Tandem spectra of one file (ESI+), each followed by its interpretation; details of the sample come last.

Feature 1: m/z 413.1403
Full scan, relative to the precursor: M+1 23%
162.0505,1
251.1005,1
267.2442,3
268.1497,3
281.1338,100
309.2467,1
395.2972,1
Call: Best ion formula, uncertain: C15H21N6O8+. A better scan would help confirm this. Retention 32.4 min. Energy setting: 35.

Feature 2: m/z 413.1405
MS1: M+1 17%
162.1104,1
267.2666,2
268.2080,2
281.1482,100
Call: Tentatively N6-Threonylcarbamoyladenosine, CC(O)C(NC(=O)Nc1ncnc2c1ncn2C1OC(CO)C(O)C1O)C(=O)O (C15H20N6O8, [M+H]+). A better scan would help confirm this. Confidence 0.61. Retention 32.5 min. Energy setting: 35.
Ranked candidates for C15H20N6O8 [M+H]+: N6-Threonylcarbamoyladenosine, CC(O)C(NC(=O)Nc1ncnc2c1ncn2C1OC(CO)C(O)C1O)C(=O)O: 61%; none of these: 39%
Assigned peaks: 281.1482 C12H19N5O3+•

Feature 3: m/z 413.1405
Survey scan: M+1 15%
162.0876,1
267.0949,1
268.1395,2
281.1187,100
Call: Best ion formula, uncertain: C15H21N6O8+. A better scan would help confirm this. Retention 32.5 min. Energy setting: 35.

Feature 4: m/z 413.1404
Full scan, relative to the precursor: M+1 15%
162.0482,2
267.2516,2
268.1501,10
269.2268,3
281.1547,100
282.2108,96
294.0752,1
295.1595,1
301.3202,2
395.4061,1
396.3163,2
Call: Best ion formula, uncertain: C15H21N6O8+. A better scan would help confirm this. Much of the strong signal is not assigned to this ion. Retention 32.5 min. Energy setting: 35.

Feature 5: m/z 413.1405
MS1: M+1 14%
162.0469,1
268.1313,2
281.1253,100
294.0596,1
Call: Tentatively N6-Threonylcarbamoyladenosine, CC(O)C(NC(=O)Nc1ncnc2c1ncn2C1OC(CO)C(O)C1O)C(=O)O (C15H20N6O8, [M+H]+). A better scan would help confirm this. Confidence 0.61. Retention 32.6 min. Energy setting: 35.
Ranked candidates for C15H20N6O8 [M+H]+: N6-Threonylcarbamoyladenosine, CC(O)C(NC(=O)Nc1ncnc2c1ncn2C1OC(CO)C(O)C1O)C(=O)O: 61%; none of these: 39%
Assigned peaks: 281.1253 C12H17N4O4+

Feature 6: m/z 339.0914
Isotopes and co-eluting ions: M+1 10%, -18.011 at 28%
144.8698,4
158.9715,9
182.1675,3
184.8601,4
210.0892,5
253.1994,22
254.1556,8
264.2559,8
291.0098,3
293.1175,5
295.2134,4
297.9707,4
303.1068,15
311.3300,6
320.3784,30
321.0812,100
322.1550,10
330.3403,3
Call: Precursor loses H2O to 321.0812. Formula candidates: C12H19O11+, score 0.51. Top candidate: [M+H]+ of C12H18O11. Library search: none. Retention 32.6 min. Energy setting: 35.

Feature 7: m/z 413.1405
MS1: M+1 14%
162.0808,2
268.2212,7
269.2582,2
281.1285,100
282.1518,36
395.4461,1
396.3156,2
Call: Best ion formula, uncertain: C15H21N6O8+. A better scan would help confirm this. Retention 32.6 min. Energy setting: 35.

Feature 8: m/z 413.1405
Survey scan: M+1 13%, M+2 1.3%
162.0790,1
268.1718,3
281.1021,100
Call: Tentatively N6-Threonylcarbamoyladenosine, CC(O)C(NC(=O)Nc1ncnc2c1ncn2C1OC(CO)C(O)C1O)C(=O)O (C15H20N6O8, [M+H]+). Confidence 0.65. Retention 32.6 min. Energy setting: 35.
Ranked candidates for C15H20N6O8 [M+H]+: N6-Threonylcarbamoyladenosine, CC(O)C(NC(=O)Nc1ncnc2c1ncn2C1OC(CO)C(O)C1O)C(=O)O: 65%; none of these: 35%

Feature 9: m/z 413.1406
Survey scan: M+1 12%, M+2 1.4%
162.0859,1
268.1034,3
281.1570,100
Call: Best ion formula, uncertain: C15H21N6O8+. A better scan would help confirm this. Much of the strong signal is not assigned to this ion. Retention 32.6 min. Energy setting: 35.

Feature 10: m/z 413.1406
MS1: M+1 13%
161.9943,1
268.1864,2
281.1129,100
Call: Tentatively N6-Threonylcarbamoyladenosine, CC(O)C(NC(=O)Nc1ncnc2c1ncn2C1OC(CO)C(O)C1O)C(=O)O (C15H20N6O8, [M+H]+). A better scan would help confirm this. Confidence 0.61. Retention 32.7 min. Energy setting: 35.
Ranked candidates for C15H20N6O8 [M+H]+: N6-Threonylcarbamoyladenosine, CC(O)C(NC(=O)Nc1ncnc2c1ncn2C1OC(CO)C(O)C1O)C(=O)O: 61%; none of these: 39%
Assigned peaks: 281.1129 C13H17N2O5+

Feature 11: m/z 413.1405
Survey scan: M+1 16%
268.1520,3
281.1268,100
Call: Tentatively N6-Threonylcarbamoyladenosine, CC(O)C(NC(=O)Nc1ncnc2c1ncn2C1OC(CO)C(O)C1O)C(=O)O (C15H20N6O8, [M+H]+). A better scan would help confirm this. Confidence 0.61. Retention 32.7 min. Energy setting: 35.
Ranked candidates for C15H20N6O8 [M+H]+: N6-Threonylcarbamoyladenosine, CC(O)C(NC(=O)Nc1ncnc2c1ncn2C1OC(CO)C(O)C1O)C(=O)O: 61%; none of these: 39%

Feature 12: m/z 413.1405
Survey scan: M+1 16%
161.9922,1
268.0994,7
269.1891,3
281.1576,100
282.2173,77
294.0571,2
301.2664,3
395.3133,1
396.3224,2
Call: Best ion formula, uncertain: C15H21N6O8+. A better scan would help confirm this. Much of the strong signal is not assigned to this ion. Retention 32.7 min. Energy setting: 35.

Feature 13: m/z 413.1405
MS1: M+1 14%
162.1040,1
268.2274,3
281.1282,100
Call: Best ion formula, uncertain: C15H21N6O8+. A better scan would help confirm this. Retention 32.7 min. Energy setting: 35.

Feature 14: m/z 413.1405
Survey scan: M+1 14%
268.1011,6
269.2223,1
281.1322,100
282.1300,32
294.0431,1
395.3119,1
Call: Best ion formula, uncertain: C15H21N6O8+. A better scan would help confirm this. Retention 32.7 min. Energy setting: 35.

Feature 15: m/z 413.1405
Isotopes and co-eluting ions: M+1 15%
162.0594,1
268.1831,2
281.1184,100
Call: Best ion formula, uncertain: C15H21N6O8+. A better scan would help confirm this. Retention 32.8 min. Energy setting: 35.

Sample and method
Listed for the study as a whole: Petroselinum crispum, blank sample
Instrument: LTQ-FT (Thermo Fisher Scientific)
This injection: tissue: root; organism: Petroselinum crispum; cultivar: Paramount
Dataset: LC-MS analysis of parsley
Repository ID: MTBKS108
